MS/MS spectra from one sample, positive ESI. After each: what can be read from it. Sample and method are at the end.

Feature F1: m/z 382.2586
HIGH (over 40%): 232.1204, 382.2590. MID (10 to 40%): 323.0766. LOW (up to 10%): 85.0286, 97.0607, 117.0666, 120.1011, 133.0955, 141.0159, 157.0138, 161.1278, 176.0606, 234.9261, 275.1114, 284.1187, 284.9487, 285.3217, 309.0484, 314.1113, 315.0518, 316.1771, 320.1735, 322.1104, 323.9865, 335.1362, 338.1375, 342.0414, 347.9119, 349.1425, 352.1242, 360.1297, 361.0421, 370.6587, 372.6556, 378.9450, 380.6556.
Best ion formula, uncertain: C21H36NO5+. A better scan would help confirm this. Observed at 6.4 min.

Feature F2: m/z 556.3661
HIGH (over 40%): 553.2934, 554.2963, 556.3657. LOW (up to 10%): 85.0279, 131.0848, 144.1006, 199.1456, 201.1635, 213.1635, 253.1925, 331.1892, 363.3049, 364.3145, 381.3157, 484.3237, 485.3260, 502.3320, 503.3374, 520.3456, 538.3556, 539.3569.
The ion is C30H54NO6S+. A better scan would help confirm this. Some main peaks are unassigned, so the spectrum may be mixed. Observed at 6.5 min.

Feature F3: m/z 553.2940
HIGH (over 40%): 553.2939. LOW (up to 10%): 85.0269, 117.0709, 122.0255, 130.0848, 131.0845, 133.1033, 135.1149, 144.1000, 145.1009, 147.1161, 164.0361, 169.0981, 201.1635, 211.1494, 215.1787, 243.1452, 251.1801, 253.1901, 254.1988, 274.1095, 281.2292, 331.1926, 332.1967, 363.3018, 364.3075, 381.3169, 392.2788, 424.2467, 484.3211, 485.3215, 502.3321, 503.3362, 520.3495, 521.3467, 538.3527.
Fragments with one fitting formula: 147.1161 C11H15+, 145.1009 C11H13+, 131.0845 C10H11+. Observed at 6.5 min.

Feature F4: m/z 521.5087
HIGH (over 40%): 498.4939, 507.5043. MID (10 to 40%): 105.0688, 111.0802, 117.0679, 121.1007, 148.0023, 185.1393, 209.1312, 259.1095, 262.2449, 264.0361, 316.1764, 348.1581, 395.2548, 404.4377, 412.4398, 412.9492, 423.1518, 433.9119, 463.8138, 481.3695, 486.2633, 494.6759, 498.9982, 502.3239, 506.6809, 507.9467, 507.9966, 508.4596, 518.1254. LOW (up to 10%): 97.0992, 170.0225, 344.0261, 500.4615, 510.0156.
Fragments with one fitting formula: 121.1007 C9H13+, 111.0802 C7H11O+, 105.0688 C8H9+. Observed at 6.6 min.

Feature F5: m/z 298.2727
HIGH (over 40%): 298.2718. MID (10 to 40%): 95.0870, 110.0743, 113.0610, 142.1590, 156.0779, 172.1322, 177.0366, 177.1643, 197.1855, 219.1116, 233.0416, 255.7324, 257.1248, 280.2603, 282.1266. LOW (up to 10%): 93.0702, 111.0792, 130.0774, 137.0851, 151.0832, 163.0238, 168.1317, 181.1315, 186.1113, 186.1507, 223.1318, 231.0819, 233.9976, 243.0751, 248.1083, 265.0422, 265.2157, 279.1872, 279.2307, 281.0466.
Best ion formula, uncertain: C18H36NO2+. Observed at 6.6 min.

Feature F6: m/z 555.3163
HIGH (over 40%): 343.2617 [C23H35O2+]. MID (10 to 40%): 215.1756, 325.2450, 344.2671, 361.2687 [C23H37O3+], 379.2802 [C23H39O4+], 475.3393, 553.2678. LOW (up to 10%): 105.0548 [C4H9O3+], 133.1028, 150.9651, 153.0537 [C8H9O3+], 165.0891 [C10H13O2+], 171.1216, 185.1120, 206.7651, 207.1220 [C9H19O5+], 243.1514, 273.2261, 297.0880 [C21H13O2+], 307.1936, 338.1449, 359.1081, 365.3421, 377.2828 [C27H37O+], 381.1964, 385.1495 [C18H25O9+], 397.3042, 397.3499, 401.9209, 427.2795 [C27H39O4+], 480.5752, 503.7311, 507.5957, 534.0070, 536.3492.
Best ion formula, uncertain: C29H47O10+. Estimated probability 0.53. Observed at 6.6 min.
Candidates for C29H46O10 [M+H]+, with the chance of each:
CC(CC(=O)O)C1CCC2C3C(O)CC4CC(OC5OC(C(=O)O)C(O)C(O)C5O)CCC4(C)C3CCC12C: 7%
CC(CC(=O)OC1OC(C(=O)O)C(O)C(O)C1O)C1CCC2C3C(O)CC4CC(O)CCC4(C)C3CCC12C: 3%
something else: 90%

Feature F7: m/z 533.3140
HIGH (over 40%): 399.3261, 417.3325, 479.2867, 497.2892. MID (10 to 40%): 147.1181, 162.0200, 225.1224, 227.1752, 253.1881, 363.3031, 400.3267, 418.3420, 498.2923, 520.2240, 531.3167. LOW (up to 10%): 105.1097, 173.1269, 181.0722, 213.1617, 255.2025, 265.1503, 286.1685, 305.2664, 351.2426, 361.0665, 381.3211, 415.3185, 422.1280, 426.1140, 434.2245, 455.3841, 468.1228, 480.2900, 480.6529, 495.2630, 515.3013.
Tentatively 5b-Cyprinol sulfate, CC(CCCC(CO)COS(=O)(=O)O)C1CCC2C3C(O)CC4CC(O)CCC4(C)C3CC(O)C12C or a related isomer (C27H48O8S, [M+H]+). Observed at 6.6 min.

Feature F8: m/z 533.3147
HIGH (over 40%): 381.3141 [C24H45OS+], 399.3235, 479.2810 [C27H43O5S+], 497.2931 [C27H45O6S+]. MID (10 to 40%): 187.1429, 382.3234, 400.3307, 417.3361 [C24H49O3S+], 418.3365, 461.2681 [C27H41O4S+], 498.3068. LOW (up to 10%): 79.0545 [C6H7+], 86.0937, 117.9962, 119.0832, 159.1162 [C12H15+], 183.1147 [C14H15+], 213.1652 [C13H25S+], 215.1761, 226.1748, 255.0981 [C16H15O3+], 255.2053, 307.2452, 371.1219, 378.1207, 411.0348, 430.4081, 462.2844, 480.2947, 481.2966, 488.9932, 494.1039, 504.8608, 512.0616, 519.9213, 533.3099 [C27H49O8S+ (precursor)].
Ion C27H49O8S+, likely [M+H]+ of C27H48O8S; structure open. Estimated probability 0.96. Observed at 6.6 min.
Candidates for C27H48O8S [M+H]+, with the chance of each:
CC(CCCC(C)(O)COS(=O)(=O)O)C1CCC2C3C(O)CC4CC(O)CCC4(C)C3CC(O)C12C: 6%
CC(C)C(O)CCC(C)C1CC(OS(=O)(=O)O)C2C3CC(O)C4(O)CC(O)CCC4(C)C3CCC12C: 3%
CC(CCCC(C)C1CC(O)C2C3CC(O)C4(O)CC(O)CCC4(C)C3CCC12C)COS(=O)(=O)O: 3%
something else: 88%

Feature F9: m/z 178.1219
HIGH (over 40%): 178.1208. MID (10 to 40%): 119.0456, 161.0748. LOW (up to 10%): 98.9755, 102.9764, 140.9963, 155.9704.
Best ion formula, uncertain: C11H16NO+. A better scan would help confirm this. Observed at 6.7 min.

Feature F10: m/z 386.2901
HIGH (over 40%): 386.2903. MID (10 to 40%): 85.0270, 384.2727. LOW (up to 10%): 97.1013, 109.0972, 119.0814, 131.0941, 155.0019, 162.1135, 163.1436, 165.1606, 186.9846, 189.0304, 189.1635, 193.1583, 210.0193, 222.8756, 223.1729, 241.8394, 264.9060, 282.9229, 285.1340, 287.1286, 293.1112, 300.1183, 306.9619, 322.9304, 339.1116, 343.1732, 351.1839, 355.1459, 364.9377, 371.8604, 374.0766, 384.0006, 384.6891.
Best ion formula, uncertain: C21H40NO5+. Observed at 6.7 min.

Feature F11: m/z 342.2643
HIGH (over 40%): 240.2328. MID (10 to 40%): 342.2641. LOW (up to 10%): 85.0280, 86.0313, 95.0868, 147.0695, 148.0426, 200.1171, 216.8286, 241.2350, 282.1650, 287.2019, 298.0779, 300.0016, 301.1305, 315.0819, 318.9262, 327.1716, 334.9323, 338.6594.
Best ion formula, uncertain: C19H36NO4+. Observed at 6.7 min.

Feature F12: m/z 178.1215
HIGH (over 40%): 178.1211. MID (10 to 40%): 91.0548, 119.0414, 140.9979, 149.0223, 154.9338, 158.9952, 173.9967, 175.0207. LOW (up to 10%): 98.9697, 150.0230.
Best ion formula, uncertain: C11H16NO+. Observed at 6.7 min.

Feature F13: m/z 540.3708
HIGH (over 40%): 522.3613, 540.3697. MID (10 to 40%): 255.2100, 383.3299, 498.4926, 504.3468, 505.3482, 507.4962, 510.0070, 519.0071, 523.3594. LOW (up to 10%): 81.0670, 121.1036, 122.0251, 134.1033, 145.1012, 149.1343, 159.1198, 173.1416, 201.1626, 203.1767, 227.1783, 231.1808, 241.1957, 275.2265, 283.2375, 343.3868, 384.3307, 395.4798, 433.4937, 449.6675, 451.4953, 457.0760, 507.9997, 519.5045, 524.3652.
Losses from the precursor: 2 H2O to 504.3468. Fragments with one fitting formula: 145.1012 C11H13+. Observed at 6.8 min.

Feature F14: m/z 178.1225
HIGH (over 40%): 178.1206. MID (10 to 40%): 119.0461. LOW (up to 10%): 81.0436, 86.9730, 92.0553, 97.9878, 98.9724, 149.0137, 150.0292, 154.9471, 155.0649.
Best ion formula, uncertain: C11H16NO+. A better scan would help confirm this. Observed at 6.8 min.

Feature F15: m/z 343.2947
HIGH (over 40%): 240.2317 [C15H30NO+]. MID (10 to 40%): 85.0266, 241.2364, 343.2921 [C19H39N2O3+ (precursor)]. LOW (up to 10%): 85.0646, 130.0487, 144.0996, 163.1526, 183.1783, 242.2408, 249.9015, 255.0473, 283.1844, 297.1081, 310.0473, 338.9801, 341.2612.
The ion is C19H39N2O3+. A better scan would help confirm this. Estimated probability 0.98. Observed at 6.8 min.

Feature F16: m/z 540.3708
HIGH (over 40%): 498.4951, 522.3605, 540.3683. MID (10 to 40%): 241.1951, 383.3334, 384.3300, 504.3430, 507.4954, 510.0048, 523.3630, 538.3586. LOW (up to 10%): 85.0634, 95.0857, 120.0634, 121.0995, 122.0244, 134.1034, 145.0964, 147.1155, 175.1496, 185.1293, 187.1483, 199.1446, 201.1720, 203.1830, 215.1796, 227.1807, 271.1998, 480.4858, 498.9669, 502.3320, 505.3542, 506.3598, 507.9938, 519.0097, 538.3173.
Losses from the precursor: H2O to 522.3605. Fragments with one fitting formula: 147.1155 C11H15+, 95.0857 C7H11+. Observed at 6.8 min.

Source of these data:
Species: Mus musculus
Instrument: maXis
This injection: health: autism spectrum disorder model
Title: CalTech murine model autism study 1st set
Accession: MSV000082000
